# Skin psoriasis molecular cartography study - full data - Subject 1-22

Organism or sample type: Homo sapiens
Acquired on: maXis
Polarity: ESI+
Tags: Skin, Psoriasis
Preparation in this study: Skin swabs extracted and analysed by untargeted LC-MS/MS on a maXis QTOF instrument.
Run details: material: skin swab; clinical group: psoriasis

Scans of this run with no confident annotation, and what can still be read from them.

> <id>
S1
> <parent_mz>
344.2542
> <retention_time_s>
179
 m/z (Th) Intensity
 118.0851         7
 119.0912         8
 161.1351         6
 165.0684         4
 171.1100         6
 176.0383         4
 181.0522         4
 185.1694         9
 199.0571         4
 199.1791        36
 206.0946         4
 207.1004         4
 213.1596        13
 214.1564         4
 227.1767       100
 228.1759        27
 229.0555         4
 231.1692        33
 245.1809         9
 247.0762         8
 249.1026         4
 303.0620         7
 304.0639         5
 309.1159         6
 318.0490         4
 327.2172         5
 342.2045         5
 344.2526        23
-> Best ion formula, uncertain: C17H34N3O4+. Confidence 0.57.
Peaks: 344.2526 C17H34N3O4+ (precursor); 231.1692 C11H23N2O3+; 228.1759 C16H22N+; 227.1767 C12H23N2O2+; 213.1596 C11H21N2O2+; 199.1791 C11H23N2O+; 118.0851 C5H12NO2+
Structure candidates for C17H33N3O4 [M+H]+, most likely first: Leu-Leu-Val, CC(C)CC(N)C(=O)NC(CC(C)C)C(=O)NC(C(=O)O)C(C)C 0.14; Ile-Ile-Val, CCC(C)C(N)C(=O)NC(C(=O)NC(C(=O)O)C(C)C)C(C)CC 0.06; Ile-Leu-Val, CCC(C)C(N)C(=O)NC(CC(C)C)C(=O)NC(C(=O)O)C(C)C 0.04; Leu-Ile-Val, CCC(C)C(NC(=O)C(N)CC(C)C)C(=O)NC(C(=O)O)C(C)C 0.04; not listed 0.72

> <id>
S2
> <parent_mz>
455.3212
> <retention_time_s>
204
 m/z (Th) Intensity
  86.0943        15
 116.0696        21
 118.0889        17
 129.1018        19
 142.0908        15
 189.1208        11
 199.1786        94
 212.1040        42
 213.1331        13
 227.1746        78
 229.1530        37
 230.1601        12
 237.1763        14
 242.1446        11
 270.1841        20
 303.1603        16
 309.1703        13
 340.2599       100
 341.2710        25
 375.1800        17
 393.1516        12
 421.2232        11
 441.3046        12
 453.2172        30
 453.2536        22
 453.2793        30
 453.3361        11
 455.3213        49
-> Best ion formula, uncertain: C23H43N4O5+. Confidence 0.58.
Peaks: 455.3213 C23H43N4O5+ (precursor); 441.3046 C22H41N4O5+ (loss of CH2); 341.2710 C21H33N4+; 340.2599 C18H34N3O3+; 309.1703 C17H25O5+; 229.1530 C11H21N2O3+; 227.1746 C12H23N2O2+; 213.1331 C9H17N4O2+; 129.1018 C6H13N2O+; 116.0696 C5H10NO2+
Structure candidates for C23H42N4O5 [M+H]+, most likely first: Ile-Ile-Ile-Pro, CCC(C)C(N)C(=O)NC(C(=O)NC(C(=O)N1CCCC1C(=O)O)C(C)CC)C(C)CC 0.14; not listed 0.86

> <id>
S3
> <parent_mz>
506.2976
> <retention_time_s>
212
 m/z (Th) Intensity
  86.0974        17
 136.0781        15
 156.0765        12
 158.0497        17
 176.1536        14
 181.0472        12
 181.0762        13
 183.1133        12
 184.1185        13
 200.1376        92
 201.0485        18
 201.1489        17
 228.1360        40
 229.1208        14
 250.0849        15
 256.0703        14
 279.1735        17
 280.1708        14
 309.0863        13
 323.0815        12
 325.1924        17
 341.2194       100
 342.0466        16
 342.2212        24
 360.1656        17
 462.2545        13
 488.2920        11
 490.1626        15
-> Best ion formula, uncertain: C25H40N5O6+. Confidence 0.56.
Peaks: 360.1656 C17H22N5O4+; 325.1924 C20H25N2O2+; 280.1708 C19H22NO+; 279.1735 C20H23O+; 256.0703 C13H10N3O3+; 250.0849 C16H12NO2+; 201.1489 C11H21O3+; 201.0485 C5H7N5O4+•; 200.1376 C9H18N3O2+; 184.1185 C7H14N5O+; 183.1133 C9H15N2O2+; 181.0762 C12H9N2+; 181.0472 C7H7N3O3+•; 156.0765 C6H10N3O2+; 86.0974 C5H12N+
